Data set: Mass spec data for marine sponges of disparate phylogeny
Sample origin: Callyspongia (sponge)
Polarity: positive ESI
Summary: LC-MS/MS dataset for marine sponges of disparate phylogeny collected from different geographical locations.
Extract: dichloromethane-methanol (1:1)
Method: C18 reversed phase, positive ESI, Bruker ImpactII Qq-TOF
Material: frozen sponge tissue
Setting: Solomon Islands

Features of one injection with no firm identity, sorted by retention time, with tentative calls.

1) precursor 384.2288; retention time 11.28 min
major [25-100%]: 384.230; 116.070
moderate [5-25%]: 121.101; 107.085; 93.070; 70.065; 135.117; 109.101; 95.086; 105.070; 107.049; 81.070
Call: Fragments with one fitting formula: 135.117 C10H15+, 121.101 C9H13+, 116.070 C5H10NO2+, 109.101 C8H13+, 107.085 C8H11+, 107.049 C7H7O+, 105.070 C8H9+, 93.070 C7H9+, 81.070 C6H9+, 70.065 C4H8N+. Ranked ion formulas (unconfirmed): C20H35NO4P+ (score 0.14, explains 93%); C19H34N3O3S+ (score 0.13, explains 93%).

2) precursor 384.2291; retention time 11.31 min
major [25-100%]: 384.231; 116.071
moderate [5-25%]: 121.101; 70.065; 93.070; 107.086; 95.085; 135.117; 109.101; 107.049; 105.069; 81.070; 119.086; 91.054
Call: Ranked ion formulas (unconfirmed): C19H34N3O3S+ (score 0.51, explains 100%); C20H35NO4P+ (score 0.11, explains 100%). If right, neutral C19H33N3O3S, [M+H]+. If C19H34N3O3S+: main product ions: 135.117 C10H15+, 121.101 C9H13+, 119.086 C9H11+, 116.071 C5H10NO2+, 109.101 C8H13+, 107.086 C8H11+, 107.049 C7H7O+, 105.069 C8H9+, 95.085 C7H11+, 93.070 C7H9+, 91.054 C7H7+, 81.070 C6H9+, 70.065 C4H8N+.

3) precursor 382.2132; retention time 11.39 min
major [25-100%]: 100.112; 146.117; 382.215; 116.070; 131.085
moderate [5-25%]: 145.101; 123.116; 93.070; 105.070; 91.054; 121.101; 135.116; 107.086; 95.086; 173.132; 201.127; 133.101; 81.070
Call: Fragments with one fitting formula: 173.132 C13H17+, 146.117 C7H16NO2+, 145.101 C11H13+, 135.116 C10H15+, 133.101 C10H13+, 131.085 C10H11+, 123.116 C9H15+, 121.101 C9H13+, 116.070 C5H10NO2+, 107.086 C8H11+, 105.070 C8H9+, 100.112 C6H14N+, 95.086 C7H11+, 93.070 C7H9+, 91.054 C7H7+, 81.070 C6H9+. Ranked ion formulas (unconfirmed): C20H33NO4P+ (score 0.48, explains 97%).

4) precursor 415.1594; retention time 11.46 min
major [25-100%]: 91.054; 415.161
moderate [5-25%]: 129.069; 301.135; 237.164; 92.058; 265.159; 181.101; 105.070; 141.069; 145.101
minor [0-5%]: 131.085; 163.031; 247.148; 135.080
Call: Losses from the precursor: C12H20O10 to 91.054. Fragments with one fitting formula: 145.101 C11H13+, 141.069 C11H9+, 129.069 C10H9+, 105.070 C8H9+, 91.054 C7H7+.

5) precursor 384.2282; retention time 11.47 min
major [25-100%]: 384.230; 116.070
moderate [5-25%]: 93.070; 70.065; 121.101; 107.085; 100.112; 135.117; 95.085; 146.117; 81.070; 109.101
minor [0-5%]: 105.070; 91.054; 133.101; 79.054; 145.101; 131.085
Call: Fragments with one fitting formula: 145.101 C11H13+, 135.117 C10H15+, 133.101 C10H13+, 131.085 C10H11+, 121.101 C9H13+, 116.070 C5H10NO2+, 109.101 C8H13+, 107.085 C8H11+, 105.070 C8H9+, 100.112 C6H14N+, 95.085 C7H11+, 93.070 C7H9+, 91.054 C7H7+, 81.070 C6H9+, 79.054 C6H7+, 70.065 C4H8N+. Ranked ion formulas (unconfirmed): C20H35NO4P+ (score 0.23, explains 97%).

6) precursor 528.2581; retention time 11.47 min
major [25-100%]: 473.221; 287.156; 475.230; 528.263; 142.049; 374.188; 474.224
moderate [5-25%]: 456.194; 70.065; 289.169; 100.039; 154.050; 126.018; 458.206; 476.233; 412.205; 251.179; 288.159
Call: Fragments with one fitting formula: 154.050 C7H8NO3+, 142.049 C6H8NO3+, 126.018 C5H4NO3+, 100.039 C4H6NO2+, 70.065 C4H8N+.

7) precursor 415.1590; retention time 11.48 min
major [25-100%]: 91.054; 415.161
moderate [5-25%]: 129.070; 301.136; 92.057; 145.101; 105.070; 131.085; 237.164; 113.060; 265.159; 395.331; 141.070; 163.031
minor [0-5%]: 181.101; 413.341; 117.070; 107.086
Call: Losses from the precursor: C12H20O10 to 91.054. Fragments with one fitting formula: 145.101 C11H13+, 141.070 C11H9+, 131.085 C10H11+, 129.070 C10H9+, 113.060 C6H9O2+, 105.070 C8H9+, 91.054 C7H7+.

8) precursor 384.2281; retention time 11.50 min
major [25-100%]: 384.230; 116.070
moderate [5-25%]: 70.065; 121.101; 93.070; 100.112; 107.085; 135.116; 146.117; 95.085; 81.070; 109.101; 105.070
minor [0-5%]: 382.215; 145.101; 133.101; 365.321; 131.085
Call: Fragments with one fitting formula: 145.101 C11H13+, 135.116 C10H15+, 133.101 C10H13+, 131.085 C10H11+, 121.101 C9H13+, 116.070 C5H10NO2+, 109.101 C8H13+, 107.085 C8H11+, 105.070 C8H9+, 100.112 C6H14N+, 95.085 C7H11+, 93.070 C7H9+, 81.070 C6H9+, 70.065 C4H8N+. Ranked ion formulas (unconfirmed): C20H35NO4P+ (score 0.17, explains 96%).

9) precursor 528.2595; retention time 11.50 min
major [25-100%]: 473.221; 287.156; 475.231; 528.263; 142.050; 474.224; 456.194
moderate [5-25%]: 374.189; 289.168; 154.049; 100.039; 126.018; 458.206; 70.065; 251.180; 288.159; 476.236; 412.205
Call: Fragments with one fitting formula: 142.050 C6H8NO3+, 126.018 C5H4NO3+, 100.039 C4H6NO2+, 70.065 C4H8N+.

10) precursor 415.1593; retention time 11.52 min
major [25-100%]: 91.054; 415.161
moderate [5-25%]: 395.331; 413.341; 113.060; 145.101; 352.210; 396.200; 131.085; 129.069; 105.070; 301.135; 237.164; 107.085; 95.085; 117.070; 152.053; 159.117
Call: Losses from the precursor: C12H20O10 to 91.054. Fragments with one fitting formula: 159.117 C12H15+, 145.101 C11H13+, 131.085 C10H11+, 129.069 C10H9+, 117.070 C9H9+, 113.060 C6H9O2+, 107.085 C8H11+, 105.070 C8H9+, 95.085 C7H11+, 91.054 C7H7+.

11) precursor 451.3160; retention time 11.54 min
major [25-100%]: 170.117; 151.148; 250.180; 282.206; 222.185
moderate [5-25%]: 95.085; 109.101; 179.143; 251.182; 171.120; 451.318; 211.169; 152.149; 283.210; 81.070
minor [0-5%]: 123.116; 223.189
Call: Ion formula probably C25H43N2O5+. Confidence 0.59.
Fragment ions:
451.318 C25H43N2O5+ (precursor)
282.206 C16H28NO3+
250.180 C15H24NO2+
222.185 C14H24NO+
211.169 C13H23O2+
179.143 C12H19O+
170.117 C9H16NO2+
151.148 C11H19+
123.116 C9H15+
109.101 C8H13+
95.085 C7H11+
81.070 C6H9+

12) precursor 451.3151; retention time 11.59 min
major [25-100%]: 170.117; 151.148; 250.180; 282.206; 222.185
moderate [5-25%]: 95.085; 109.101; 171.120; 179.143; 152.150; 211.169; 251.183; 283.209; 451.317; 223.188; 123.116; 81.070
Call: Ion formula probably C25H43N2O5+. Confidence 0.59.
Fragment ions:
451.317 C25H43N2O5+ (precursor)
282.206 C16H28NO3+
250.180 C15H24NO2+
222.185 C14H24NO+
211.169 C13H23O2+
179.143 C12H19O+
170.117 C9H16NO2+
151.148 C11H19+
123.116 C9H15+
109.101 C8H13+
95.085 C7H11+
81.070 C6H9+

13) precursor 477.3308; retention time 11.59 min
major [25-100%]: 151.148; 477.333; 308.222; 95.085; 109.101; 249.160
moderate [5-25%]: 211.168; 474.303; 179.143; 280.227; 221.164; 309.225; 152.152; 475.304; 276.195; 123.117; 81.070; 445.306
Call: Ion formula probably C30H46NaO3+. This ion alone may not settle the call. Confidence 0.81.
Fragment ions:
477.333 C30H46NaO3+ (precursor)
445.306 C29H42NaO2+
211.168 C13H23O2+
179.143 C12H19O+
151.148 C11H19+
123.117 C9H15+
109.101 C8H13+
95.085 C7H11+
81.070 C6H9+

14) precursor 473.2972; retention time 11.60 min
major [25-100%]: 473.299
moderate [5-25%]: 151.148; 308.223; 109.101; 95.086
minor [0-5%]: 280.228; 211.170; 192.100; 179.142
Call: Fragments with one fitting formula: 151.148 C11H19+, 109.101 C8H13+, 95.086 C7H11+. Ranked ion formulas (unconfirmed): C27H41N2O5+ (score 0.10, explains 91%).

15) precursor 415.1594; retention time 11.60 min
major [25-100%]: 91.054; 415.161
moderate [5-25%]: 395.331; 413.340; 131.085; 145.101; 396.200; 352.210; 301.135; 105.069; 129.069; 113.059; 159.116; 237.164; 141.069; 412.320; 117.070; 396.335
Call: Losses from the precursor: C12H20O10 to 91.054. Fragments with one fitting formula: 159.116 C12H15+, 145.101 C11H13+, 141.069 C11H9+, 131.085 C10H11+, 129.069 C10H9+, 117.070 C9H9+, 105.069 C8H9+, 91.054 C7H7+. Ranked ion formulas (unconfirmed): C19H27O10+ (score 0.18, explains 61%).

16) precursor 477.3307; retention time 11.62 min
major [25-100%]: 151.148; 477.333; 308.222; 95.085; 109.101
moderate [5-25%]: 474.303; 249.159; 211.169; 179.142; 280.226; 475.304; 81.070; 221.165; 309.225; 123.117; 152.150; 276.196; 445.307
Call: Ion formula probably C30H46NaO3+. This ion alone may not settle the call. Confidence 0.74.
Fragment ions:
477.333 C30H46NaO3+ (precursor)
445.307 C29H42NaO2+
211.169 C13H23O2+
179.142 C12H19O+
151.148 C11H19+
123.117 C9H15+
109.101 C8H13+
95.085 C7H11+
81.070 C6H9+

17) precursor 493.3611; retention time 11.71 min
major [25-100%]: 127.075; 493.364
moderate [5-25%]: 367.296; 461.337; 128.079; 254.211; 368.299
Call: C28H49N2O5+; most likely C28H48N2O5 as [M+H]+. No structure assigned. Class: Carboxylic acids and derivatives. Confidence 0.72.
Fragment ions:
493.364 C28H49N2O5+ (precursor)
461.337 C27H45N2O4+
367.296 C21H39N2O3+
254.211 C15H28NO2+
127.075 C7H11O2+

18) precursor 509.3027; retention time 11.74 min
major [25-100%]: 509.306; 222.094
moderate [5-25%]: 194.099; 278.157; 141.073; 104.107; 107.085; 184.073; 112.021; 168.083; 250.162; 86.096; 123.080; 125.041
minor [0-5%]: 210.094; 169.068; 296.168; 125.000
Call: Fragments with one fitting formula: 107.085 C8H11+, 104.107 C5H14NO+, 86.096 C5H12N+. Ranked ion formulas (unconfirmed): C27H45N2O5S+ (score 0.27, explains 96%).

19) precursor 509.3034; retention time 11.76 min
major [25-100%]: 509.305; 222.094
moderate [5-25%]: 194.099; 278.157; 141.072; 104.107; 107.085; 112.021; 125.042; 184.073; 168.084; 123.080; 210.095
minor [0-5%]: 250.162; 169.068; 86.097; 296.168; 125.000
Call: Fragments with one fitting formula: 107.085 C8H11+, 104.107 C5H14NO+, 86.097 C5H12N+. Ranked ion formulas (unconfirmed): C27H45N2O5S+ (score 0.14, explains 96%).

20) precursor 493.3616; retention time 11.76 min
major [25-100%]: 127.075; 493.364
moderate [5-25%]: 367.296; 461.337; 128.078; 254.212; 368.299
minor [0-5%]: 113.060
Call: C28H49N2O5+; most likely C28H48N2O5 as [M+H]+. No structure assigned. Class: Carboxylic acids and derivatives. Confidence 0.72.
Fragment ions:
493.364 C28H49N2O5+ (precursor)
461.337 C27H45N2O4+
367.296 C21H39N2O3+
254.212 C15H28NO2+
127.075 C7H11O2+
113.060 C6H9O2+

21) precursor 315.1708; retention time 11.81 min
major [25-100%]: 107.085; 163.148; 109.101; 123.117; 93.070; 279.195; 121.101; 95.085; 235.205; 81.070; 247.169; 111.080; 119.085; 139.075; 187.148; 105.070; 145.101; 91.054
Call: Losses from the precursor: HCl to 279.195, HPO3 to 235.205. Fragments with one fitting formula: 163.148 C12H19+, 145.101 C11H13+, 123.117 C9H15+, 121.101 C9H13+, 119.085 C9H11+, 109.101 C8H13+, 107.085 C8H11+, 105.070 C8H9+, 95.085 C7H11+, 93.070 C7H9+, 91.054 C7H7+, 81.070 C6H9+.

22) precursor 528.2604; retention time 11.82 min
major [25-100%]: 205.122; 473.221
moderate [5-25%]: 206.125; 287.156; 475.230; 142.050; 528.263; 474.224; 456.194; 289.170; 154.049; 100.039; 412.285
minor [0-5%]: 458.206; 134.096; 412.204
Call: Fragments with one fitting formula: 142.050 C6H8NO3+, 100.039 C4H6NO2+.

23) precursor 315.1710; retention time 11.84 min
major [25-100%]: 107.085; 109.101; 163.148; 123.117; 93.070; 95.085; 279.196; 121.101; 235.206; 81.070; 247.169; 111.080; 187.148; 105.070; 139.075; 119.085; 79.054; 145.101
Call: Losses from the precursor: HCl to 279.196, HPO3 to 235.206. Fragments with one fitting formula: 163.148 C12H19+, 145.101 C11H13+, 123.117 C9H15+, 121.101 C9H13+, 119.085 C9H11+, 109.101 C8H13+, 107.085 C8H11+, 105.070 C8H9+, 95.085 C7H11+, 93.070 C7H9+, 81.070 C6H9+, 79.054 C6H7+.

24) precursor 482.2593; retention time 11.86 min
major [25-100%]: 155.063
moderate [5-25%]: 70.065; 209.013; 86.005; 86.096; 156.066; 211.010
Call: Fragments with one fitting formula: 86.096 C5H12N+, 70.065 C4H8N+.

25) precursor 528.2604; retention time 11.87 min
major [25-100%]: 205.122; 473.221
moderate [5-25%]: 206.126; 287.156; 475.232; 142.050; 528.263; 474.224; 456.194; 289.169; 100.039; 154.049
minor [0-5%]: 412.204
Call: Fragments with one fitting formula: 142.050 C6H8NO3+, 100.039 C4H6NO2+.
